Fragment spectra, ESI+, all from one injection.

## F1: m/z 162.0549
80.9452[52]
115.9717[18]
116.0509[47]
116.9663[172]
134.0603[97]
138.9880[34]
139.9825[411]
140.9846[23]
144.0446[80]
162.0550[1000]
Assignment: Likely formula C9H7NO2 ([M+H]+, ion C9H8NO2+). Observed at 101 s.

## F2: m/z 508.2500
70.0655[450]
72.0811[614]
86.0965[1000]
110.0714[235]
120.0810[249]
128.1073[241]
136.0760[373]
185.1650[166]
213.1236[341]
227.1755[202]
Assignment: Small ions: 120.0810 C8H10N+, 86.0965 C5H12N+, 72.0811 C4H10N+, 70.0655 C4H8N+. No formula scored well. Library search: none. Observed at 126 s.

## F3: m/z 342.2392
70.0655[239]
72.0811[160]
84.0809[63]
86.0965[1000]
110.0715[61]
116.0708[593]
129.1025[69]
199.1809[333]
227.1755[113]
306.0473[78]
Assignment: [M+H]+ of C17H31N3O4; a weak lead is Ile-Ile-Pro, CCC(C)C(N)C(=O)NC(C(=O)N1CCCC1C(=O)O)C(C)CC or something close to it. Likely class: Carboxylic acids and derivatives. Observed at 119 s.
Peak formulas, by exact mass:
  70.0655: C4H8N+
  72.0811: C4H10N+
  84.0809: C5H10N+
  86.0965: C5H12N+
  110.0715: C5H8N3+
  116.0708: C5H10NO2+
  129.1025: C6H13N2O+
  199.1809: C11H23N2O+
  227.1755: C12H23N2O2+
Ranked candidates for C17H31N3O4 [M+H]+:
  Ile-Ile-Pro, CCC(C)C(N)C(=O)NC(C(=O)N1CCCC1C(=O)O)C(C)CC (0.25)
  Ile-Leu-Pro, CCC(C)C(N)C(=O)NC(CC(C)C)C(=O)N1CCCC1C(=O)O (0.08)
  Leu-Ile-Pro, CCC(C)C(NC(=O)C(N)CC(C)C)C(=O)N1CCCC1C(=O)O (0.05)
  Leu-Leu-Pro, CC(C)CC(N)C(=O)NC(CC(C)C)C(=O)N1CCCC1C(=O)O (0.05)
  none of these (0.57)

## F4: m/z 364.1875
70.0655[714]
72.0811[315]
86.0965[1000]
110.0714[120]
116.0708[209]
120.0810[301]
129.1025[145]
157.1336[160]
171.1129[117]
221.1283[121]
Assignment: [M+H]+ of C18H25N3O5; a weak lead is Thr-Pro-Phe, CC(O)C(N)C(=O)N1CCCC1C(=O)NC(Cc1ccccc1)C(=O)O or something close to it. This scan alone may not settle the call. Observed at 116 s.
Peak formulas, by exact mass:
  70.0655: C4H8N+
  72.0811: C4H10N+
  86.0965: C5H12N+
  110.0714: C5H8N3+
  116.0708: C5H10NO2+
  120.0810: C8H10N+
  129.1025: C6H13N2O+
  157.1336: C8H17N2O+
  171.1129: C8H15N2O2+
  221.1283: C12H17N2O2+
Ranked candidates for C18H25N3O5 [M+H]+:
  Thr-Pro-Phe, CC(O)C(N)C(=O)N1CCCC1C(=O)NC(Cc1ccccc1)C(=O)O (0.59)
  none of these (0.41)

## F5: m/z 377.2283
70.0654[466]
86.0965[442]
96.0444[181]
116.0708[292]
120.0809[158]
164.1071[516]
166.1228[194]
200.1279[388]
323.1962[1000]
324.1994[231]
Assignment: Likely formula C17H32N2O7 ([M+H]+, ion C17H33N2O7+). Observed at 104 s.
Peak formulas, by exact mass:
  70.0654: C4H8N+
  86.0965: C5H12N+
  96.0444: C5H6NO+
  116.0708: C5H10NO2+
  120.0809: C8H10N+
  164.1071: C10H14NO+
  166.1228: C10H16NO+
  200.1279: C10H18NO3+
  323.1962: C17H27N2O4+

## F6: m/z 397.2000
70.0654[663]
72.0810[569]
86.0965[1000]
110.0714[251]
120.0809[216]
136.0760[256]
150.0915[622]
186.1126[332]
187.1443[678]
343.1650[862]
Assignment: Small ions: 120.0809 C8H10N+, 86.0965 C5H12N+, 72.0810 C4H10N+, 70.0654 C4H8N+. No formula scored well. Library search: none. Observed at 109 s.

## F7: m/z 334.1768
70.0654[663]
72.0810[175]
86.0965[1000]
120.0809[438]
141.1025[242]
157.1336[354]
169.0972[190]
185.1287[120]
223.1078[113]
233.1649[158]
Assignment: Best ion formula, uncertain: C17H24N3O4+. Observed at 114 s.
Peak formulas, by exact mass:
  70.0654: C4H8N+
  72.0810: C4H10N+
  86.0965: C5H12N+
  120.0809: C8H10N+
  141.1025: C7H13N2O+
  157.1336: C8H17N2O+
  169.0972: C8H13N2O2+
  185.1287: C9H17N2O2+
  223.1078: C11H15N2O3+
  233.1649: C14H21N2O+

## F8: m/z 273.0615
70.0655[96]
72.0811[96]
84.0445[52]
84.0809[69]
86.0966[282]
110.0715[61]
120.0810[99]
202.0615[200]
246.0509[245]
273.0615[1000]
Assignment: Likely metal adduct ion. Observed at 119 s.

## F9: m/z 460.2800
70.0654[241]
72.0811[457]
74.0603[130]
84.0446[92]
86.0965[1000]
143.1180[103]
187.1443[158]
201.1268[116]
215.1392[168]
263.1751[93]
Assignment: Likely formula C20H37N5O7 ([M+H]+, ion C20H38N5O7+). This scan alone may not settle the call. Observed at 111 s.
Peak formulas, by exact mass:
  70.0654: C4H8N+
  72.0811: C4H10N+
  74.0603: C3H8NO+
  84.0446: C4H6NO+
  86.0965: C5H12N+
  143.1180: C7H15N2O+
  187.1443: C9H19N2O2+
  201.1268: C14H17O+
  215.1392: C10H19N2O3+
  263.1751: C15H23N2O2+

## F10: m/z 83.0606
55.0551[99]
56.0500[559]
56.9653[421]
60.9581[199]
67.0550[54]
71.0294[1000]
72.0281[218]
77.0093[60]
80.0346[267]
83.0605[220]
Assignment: Composition C4H7N2+; not identified further. This scan alone may not settle the call. Some main peaks are unassigned, so the spectrum may be mixed. Observed at 128 s.

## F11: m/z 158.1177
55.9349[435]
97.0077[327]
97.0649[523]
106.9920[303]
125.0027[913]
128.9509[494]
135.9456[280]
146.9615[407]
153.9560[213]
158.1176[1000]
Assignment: Best ion formula, uncertain: C8H16NO2+. This scan alone may not settle the call. Some main peaks are unassigned, so the spectrum may be mixed. Observed at 110 s.

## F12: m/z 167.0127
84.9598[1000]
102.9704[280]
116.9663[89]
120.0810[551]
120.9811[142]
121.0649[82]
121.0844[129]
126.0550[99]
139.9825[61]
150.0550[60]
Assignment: Likely calcium adduct ion: CaC5H7N2O2+. This scan alone may not settle the call. Observed at 109 s.

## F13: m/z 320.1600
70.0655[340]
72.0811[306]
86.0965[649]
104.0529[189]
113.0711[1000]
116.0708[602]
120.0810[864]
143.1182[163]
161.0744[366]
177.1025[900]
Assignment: Tentative formulas, best first: C16H22N3O4+ (score 0.83, explains 88%). Under C16H22N3O4+: assigned ions: 177.1025 C10H13N2O+, 143.1182 C7H15N2O+, 120.0810 C8H10N+, 116.0708 C5H10NO2+, 113.0711 C5H9N2O+, 86.0965 C5H12N+, 72.0811 C4H10N+, 70.0655 C4H8N+. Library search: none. Observed at 122 s.

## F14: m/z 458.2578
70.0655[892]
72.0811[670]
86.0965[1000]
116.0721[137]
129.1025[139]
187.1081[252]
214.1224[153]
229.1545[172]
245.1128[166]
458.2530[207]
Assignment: Best ion formula, uncertain: C20H36N5O7+. This scan alone may not settle the call. Observed at 100 s.
Peak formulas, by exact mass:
  70.0655: C4H8N+
  72.0811: C4H10N+
  86.0965: C5H12N+
  129.1025: C6H13N2O+
  187.1081: C8H15N2O3+
  214.1224: C14H16NO+
  229.1545: C11H21N2O3+
  245.1128: C10H17N2O5+

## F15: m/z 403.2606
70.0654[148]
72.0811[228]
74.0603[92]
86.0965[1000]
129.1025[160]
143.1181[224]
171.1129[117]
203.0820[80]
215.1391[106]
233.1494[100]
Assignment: Small ions: 86.0965 C5H12N+, 74.0603 C3H8NO+, 72.0811 C4H10N+, 70.0654 C4H8N+. Tentative formulas, best first: C23H35N2O4+ (score 0.49, explains 89%); C20H39N2O4S+ (score 0.09, explains 89%). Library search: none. Observed at 123 s.

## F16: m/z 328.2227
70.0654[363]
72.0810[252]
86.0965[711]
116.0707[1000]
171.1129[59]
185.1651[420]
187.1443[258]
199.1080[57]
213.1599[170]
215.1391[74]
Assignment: [M+H]+ of C16H29N3O4; a weak lead is Leu-Val-Pro, CC(C)CC(N)C(=O)NC(C(=O)N1CCCC1C(=O)O)C(C)C or something close to it. Likely class: Carboxylic acids and derivatives. Observed at 101 s.
Peak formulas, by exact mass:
  70.0654: C4H8N+
  72.0810: C4H10N+
  86.0965: C5H12N+
  116.0707: C5H10NO2+
  171.1129: C8H15N2O2+
  185.1651: C10H21N2O+
  187.1443: C9H19N2O2+
  199.1080: C9H15N2O3+
  213.1599: C11H21N2O2+
  215.1391: C10H19N2O3+
Ranked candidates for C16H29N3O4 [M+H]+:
  Ile-Val-Pro, CCC(C)C(N)C(=O)NC(C(=O)N1CCCC1C(=O)O)C(C)C (0.10)
  Val-Ile-Pro, CCC(C)C(NC(=O)C(N)C(C)C)C(=O)N1CCCC1C(=O)O (0.08)
  Leu-Val-Pro, CC(C)CC(N)C(=O)NC(C(=O)N1CCCC1C(=O)O)C(C)C (0.06)
  Val-Leu-Pro, CC(C)CC(NC(=O)C(N)C(C)C)C(=O)N1CCCC1C(=O)O (0.04)
  none of these (0.72)

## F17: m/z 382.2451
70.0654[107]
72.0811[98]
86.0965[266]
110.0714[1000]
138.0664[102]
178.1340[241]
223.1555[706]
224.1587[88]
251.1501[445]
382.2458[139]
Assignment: [M+H]+ of C18H31N5O4; a weak lead is CCC(C)C(NC(=O)C(Cc1cnc[nH]1)NC(=O)C(N)CC(C)C)C(=O)O or something close to it. Likely class: Polypeptides. Observed at 101 s.
Peak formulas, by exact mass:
  70.0654: C4H8N+
  72.0811: C4H10N+
  86.0965: C5H12N+
  110.0714: C5H8N3+
  138.0664: C6H8N3O+
  178.1340: C10H16N3+
  223.1555: C11H19N4O+
  251.1501: C12H19N4O2+
  382.2458: precursor

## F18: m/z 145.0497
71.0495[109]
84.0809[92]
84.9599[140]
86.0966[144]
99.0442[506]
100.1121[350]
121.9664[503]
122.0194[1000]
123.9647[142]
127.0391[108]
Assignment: Losses from the precursor: H2O to 127.0391, CH2O2 to 99.0442, C2H2O3 to 71.0495. No formula scored well. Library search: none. Observed at 125 s.

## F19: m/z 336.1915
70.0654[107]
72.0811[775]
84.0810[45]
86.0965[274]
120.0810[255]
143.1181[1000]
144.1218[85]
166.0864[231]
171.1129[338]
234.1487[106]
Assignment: [M+H]+ of C17H25N3O4; a weak lead is Ala-Val-Phe, CC(N)C(=O)NC(C(=O)NC(Cc1ccccc1)C(=O)O)C(C)C or something close to it. Likely class: Polypeptides. Observed at 130 s.
Peak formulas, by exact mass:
  70.0654: C4H8N+
  72.0811: C4H10N+
  84.0810: C5H10N+
  86.0965: C5H12N+
  120.0810: C8H10N+
  143.1181: C7H15N2O+
  166.0864: C9H12NO2+
  171.1129: C8H15N2O2+
  234.1487: C14H20NO2+
Ranked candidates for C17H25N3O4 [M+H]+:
  Ala-Val-Phe, CC(N)C(=O)NC(C(=O)NC(Cc1ccccc1)C(=O)O)C(C)C (0.25)
  Val-Ala-Phe, CC(NC(=O)C(N)C(C)C)C(=O)NC(Cc1ccccc1)C(=O)O (0.07)
  none of these (0.68)

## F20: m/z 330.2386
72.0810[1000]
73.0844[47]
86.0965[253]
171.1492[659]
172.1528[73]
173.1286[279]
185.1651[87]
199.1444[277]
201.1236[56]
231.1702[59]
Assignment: Likely formula C16H31N3O4 ([M+H]+, ion C16H32N3O4+). Observed at 131 s.
Peak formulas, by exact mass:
  72.0810: C4H10N+
  86.0965: C5H12N+
  171.1492: C9H19N2O+
  173.1286: C8H17N2O2+
  185.1651: C10H21N2O+
  199.1444: C10H19N2O2+
  201.1236: C9H17N2O3+
  231.1702: C11H23N2O3+
Ranked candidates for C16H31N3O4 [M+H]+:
  Val-Val-Leu, CC(C)CC(NC(=O)C(NC(=O)C(N)C(C)C)C(C)C)C(=O)O (0.29)
  Val-Val-Ile, CCC(C)C(NC(=O)C(NC(=O)C(N)C(C)C)C(C)C)C(=O)O (0.18)
  none of these (0.53)

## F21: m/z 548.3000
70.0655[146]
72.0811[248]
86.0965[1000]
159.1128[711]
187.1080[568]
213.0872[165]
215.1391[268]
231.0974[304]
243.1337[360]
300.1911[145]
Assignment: Small ions: 86.0965 C5H12N+, 72.0811 C4H10N+, 70.0655 C4H8N+. No formula scored well. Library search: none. Observed at 113 s.

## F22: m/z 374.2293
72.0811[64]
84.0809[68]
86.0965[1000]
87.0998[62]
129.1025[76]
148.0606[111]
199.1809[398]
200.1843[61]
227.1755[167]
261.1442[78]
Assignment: [M+H]+ of C17H31N3O6; a weak lead is Ile-Ile-Glu, CCC(C)C(N)C(=O)NC(C(=O)NC(CCC(=O)O)C(=O)O)C(C)CC or something close to it. Observed at 103 s.
Peak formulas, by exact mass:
  72.0811: C4H10N+
  84.0809: C5H10N+
  86.0965: C5H12N+
  129.1025: C6H13N2O+
  148.0606: C5H10NO4+
  199.1809: C11H23N2O+
  227.1755: C12H23N2O2+
  261.1442: C11H21N2O5+
Ranked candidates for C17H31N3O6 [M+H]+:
  Ile-Ile-Glu, CCC(C)C(N)C(=O)NC(C(=O)NC(CCC(=O)O)C(=O)O)C(C)CC (0.16)
  Leu-Leu-Glu, CC(C)CC(N)C(=O)NC(CC(C)C)C(=O)NC(CCC(=O)O)C(=O)O (0.10)
  Ile-Leu-Glu, CCC(C)C(N)C(=O)NC(CC(C)C)C(=O)NC(CCC(=O)O)C(=O)O (0.07)
  Leu-Ile-Glu, CCC(C)C(NC(=O)C(N)CC(C)C)C(=O)NC(CCC(=O)O)C(=O)O (0.05)
  none of these (0.62)

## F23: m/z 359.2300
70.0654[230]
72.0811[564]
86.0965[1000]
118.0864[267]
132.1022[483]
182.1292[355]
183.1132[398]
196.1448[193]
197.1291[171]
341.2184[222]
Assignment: [M+H]+ of C16H30N4O5; a weak lead is Gln-Val-Leu, CC(C)CC(NC(=O)C(NC(=O)C(N)CCC(N)=O)C(C)C)C(=O)O or something close to it. Observed at 107 s.
Peak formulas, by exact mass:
  70.0654: C4H8N+
  72.0811: C4H10N+
  86.0965: C5H12N+
  118.0864: C5H12NO2+
  132.1022: C6H14NO2+
  182.1292: C9H16N3O+
  183.1132: C9H15N2O2+
  196.1448: C10H18N3O+
  197.1291: C10H17N2O2+
  341.2184: C16H29N4O4+
Ranked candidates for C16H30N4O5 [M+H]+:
  Gln-Val-Leu, CC(C)CC(NC(=O)C(NC(=O)C(N)CCC(N)=O)C(C)C)C(=O)O (0.33)
  Gln-Val-Ile, CCC(C)C(NC(=O)C(NC(=O)C(N)CCC(N)=O)C(C)C)C(=O)O (0.12)
  none of these (0.55)

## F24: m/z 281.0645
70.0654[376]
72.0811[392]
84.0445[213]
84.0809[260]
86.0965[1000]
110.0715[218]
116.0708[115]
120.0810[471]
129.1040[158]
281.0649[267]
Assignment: Best ion formula, uncertain: C12H10N4NaO3+. Another ion of the same compound would help confirm this. Observed at 123 s.

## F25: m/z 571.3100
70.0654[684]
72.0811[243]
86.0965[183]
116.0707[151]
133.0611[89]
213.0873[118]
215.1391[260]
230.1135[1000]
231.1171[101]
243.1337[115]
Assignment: Small ions: 116.0707 C5H10NO2+, 86.0965 C5H12N+, 72.0811 C4H10N+, 70.0654 C4H8N+. No formula scored well. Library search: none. Observed at 108 s.

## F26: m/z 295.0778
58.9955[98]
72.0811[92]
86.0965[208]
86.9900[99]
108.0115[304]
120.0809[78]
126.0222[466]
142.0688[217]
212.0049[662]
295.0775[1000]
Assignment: Likely formula C10H18N2O4S2 ([M+H]+, ion C10H19N2O4S2+). Observed at 123 s.
Peak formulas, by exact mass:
  58.9955: C2H3S+
  72.0811: C4H10N+
  86.0965: C5H12N+
  86.9900: C3H3OS+
  108.0115: C2H6NO2S+
  120.0809: C8H10N+
  126.0222: C2H8NO3S+
  142.0688: C7H12NS+
  212.0049: C5H10NO4S2+
  295.0775: precursor
Ranked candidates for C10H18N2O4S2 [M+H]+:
  CCC(C)C1=NC(C(=O)NCCS(=O)(=O)O)CS1 (0.48)
  none of these (0.52)

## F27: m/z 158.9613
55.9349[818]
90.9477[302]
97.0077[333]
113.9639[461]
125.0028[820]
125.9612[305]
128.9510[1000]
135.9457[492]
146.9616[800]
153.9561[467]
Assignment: Likely inorganic or metal-containing ion. Observed at 105 s.

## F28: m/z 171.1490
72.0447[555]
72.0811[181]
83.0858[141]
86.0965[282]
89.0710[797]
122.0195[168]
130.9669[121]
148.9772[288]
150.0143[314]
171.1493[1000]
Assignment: Tentatively 3-Cyclohexyl-1,1-dimethylurea, CN(C)C(=O)NC1CCCCC1 (C9H18N2O, [M+H]+). Observed at 119 s.
Peak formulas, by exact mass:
  72.0447: C3H6NO+
  72.0811: C4H10N+
  83.0858: C6H11+
  86.0965: C5H12N+
  89.0710: C3H9N2O+
  171.1493: precursor
Ranked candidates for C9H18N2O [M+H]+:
  3-Cyclohexyl-1,1-dimethylurea, CN(C)C(=O)NC1CCCCC1 (0.60)
  none of these (0.40)

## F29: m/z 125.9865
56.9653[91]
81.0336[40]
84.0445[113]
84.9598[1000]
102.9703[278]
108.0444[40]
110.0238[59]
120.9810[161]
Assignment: Likely calcium adduct ion: CaC3H4NO2+. Observed at 114 s.

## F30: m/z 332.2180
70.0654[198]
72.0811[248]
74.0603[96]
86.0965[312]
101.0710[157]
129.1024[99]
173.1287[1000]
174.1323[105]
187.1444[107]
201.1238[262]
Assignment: Likely formula C15H29N3O5 ([M+H]+, ion C15H30N3O5+). Observed at 112 s.
Peak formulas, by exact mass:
  70.0654: C4H8N+
  72.0811: C4H10N+
  74.0603: C3H8NO+
  86.0965: C5H12N+
  101.0710: C4H9N2O+
  129.1024: C6H13N2O+
  173.1287: C8H17N2O2+
  187.1444: C9H19N2O2+
  201.1238: C9H17N2O3+
Ranked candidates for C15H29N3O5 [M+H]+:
  Thr-Val-Leu, CC(C)CC(NC(=O)C(NC(=O)C(N)C(C)O)C(C)C)C(=O)O (0.20)
  Thr-Val-Ile, CCC(C)C(NC(=O)C(NC(=O)C(N)C(C)O)C(C)C)C(=O)O (0.14)
  none of these (0.66)

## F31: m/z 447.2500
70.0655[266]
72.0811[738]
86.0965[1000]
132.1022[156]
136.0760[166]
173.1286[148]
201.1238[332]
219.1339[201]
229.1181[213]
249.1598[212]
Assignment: Small ions: 86.0965 C5H12N+, 72.0811 C4H10N+, 70.0655 C4H8N+. Tentative formulas, best first: C24H35N2O6+ (score 0.15, explains 93%). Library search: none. Observed at 107 s.

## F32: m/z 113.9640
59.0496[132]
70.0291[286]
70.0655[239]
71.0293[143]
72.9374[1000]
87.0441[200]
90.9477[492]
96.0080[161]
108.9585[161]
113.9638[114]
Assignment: Likely iron adduct ion: FeC2H4NO+. Observed at 112 s.

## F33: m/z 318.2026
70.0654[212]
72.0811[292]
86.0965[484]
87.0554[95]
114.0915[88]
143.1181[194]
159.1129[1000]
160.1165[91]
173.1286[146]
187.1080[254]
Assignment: [M+H]+ of C14H27N3O5; a weak lead is Ser-Val-Leu, CC(C)CC(NC(=O)C(NC(=O)C(N)CO)C(C)C)C(=O)O or something close to it. Likely class: Carboxylic acids and derivatives. Observed at 106 s.
Peak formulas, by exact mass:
  70.0654: C4H8N+
  72.0811: C4H10N+
  86.0965: C5H12N+
  87.0554: C3H7N2O+
  114.0915: C6H12NO+
  143.1181: C7H15N2O+
  159.1129: C7H15N2O2+
  173.1286: C8H17N2O2+
  187.1080: C8H15N2O3+
Ranked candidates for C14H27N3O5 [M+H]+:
  Ser-Val-Ile, CCC(C)C(NC(=O)C(NC(=O)C(N)CO)C(C)C)C(=O)O (0.20)
  Ser-Val-Leu, CC(C)CC(NC(=O)C(NC(=O)C(N)CO)C(C)C)C(=O)O (0.15)
  Ser-Leu-Val, CC(C)CC(NC(=O)C(N)CO)C(=O)NC(C(=O)O)C(C)C (0.07)
  none of these (0.58)

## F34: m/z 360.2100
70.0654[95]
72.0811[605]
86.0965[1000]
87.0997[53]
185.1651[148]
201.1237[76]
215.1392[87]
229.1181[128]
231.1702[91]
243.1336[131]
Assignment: Likely formula C16H29N3O6 ([M+H]+, ion C16H30N3O6+). Observed at 118 s.
Peak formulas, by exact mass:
  70.0654: C4H8N+
  72.0811: C4H10N+
  86.0965: C5H12N+
  185.1651: C10H21N2O+
  201.1237: C9H17N2O3+
  215.1392: C10H19N2O3+
  229.1181: C10H17N2O4+
  231.1702: C11H23N2O3+
  243.1336: C11H19N2O4+
Ranked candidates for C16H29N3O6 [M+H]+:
  Val-Glu-Ile, CCC(C)C(NC(=O)C(CCC(=O)O)NC(=O)C(N)C(C)C)C(=O)O (0.07)
  Glu-Val-Ile, CCC(C)C(NC(=O)C(NC(=O)C(N)CCC(=O)O)C(C)C)C(=O)O (0.03)
  none of these (0.90)

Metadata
Sample origin: Mus musculus
Acquired on: Q Exactive
This injection: genotype: Ldlr knockout; time: age 10.5 weeks; material: feces; method: RPLC positive mode Q Exactive; health: obstructive sleep apnea model; treatment: intermittent hypoxia and hypercapnia; medium: high-fat diet
Project: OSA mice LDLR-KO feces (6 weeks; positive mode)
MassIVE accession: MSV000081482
